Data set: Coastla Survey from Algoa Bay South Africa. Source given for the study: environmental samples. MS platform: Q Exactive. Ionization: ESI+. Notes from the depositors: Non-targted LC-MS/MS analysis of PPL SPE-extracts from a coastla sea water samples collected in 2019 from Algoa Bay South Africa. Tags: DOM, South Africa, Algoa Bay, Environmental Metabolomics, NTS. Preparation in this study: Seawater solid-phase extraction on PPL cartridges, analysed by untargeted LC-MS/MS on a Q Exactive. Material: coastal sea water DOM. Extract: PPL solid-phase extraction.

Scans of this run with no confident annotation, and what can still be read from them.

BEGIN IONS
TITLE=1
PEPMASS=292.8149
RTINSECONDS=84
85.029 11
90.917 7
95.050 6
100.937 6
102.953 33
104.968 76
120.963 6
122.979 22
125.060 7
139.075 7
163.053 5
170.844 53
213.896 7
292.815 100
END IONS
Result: Low-mass fragments fit 85.029 C4H5O2+. No confident formula. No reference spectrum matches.

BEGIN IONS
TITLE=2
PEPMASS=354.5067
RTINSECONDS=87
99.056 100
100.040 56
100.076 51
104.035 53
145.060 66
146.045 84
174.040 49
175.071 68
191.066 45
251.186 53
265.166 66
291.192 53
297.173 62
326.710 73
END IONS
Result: Low-mass fragments fit 104.035 C3H6NO3+, 100.076 C5H10NO+, 100.040 C4H6NO2+, 99.056 C4H7N2O+. No confident formula. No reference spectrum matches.

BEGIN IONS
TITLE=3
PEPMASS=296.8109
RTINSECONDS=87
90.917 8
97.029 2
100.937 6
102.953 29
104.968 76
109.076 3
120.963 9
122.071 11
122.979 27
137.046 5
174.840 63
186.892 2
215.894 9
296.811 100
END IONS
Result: Reads as inorganic or metal-containing ion. Confidence 0.65.
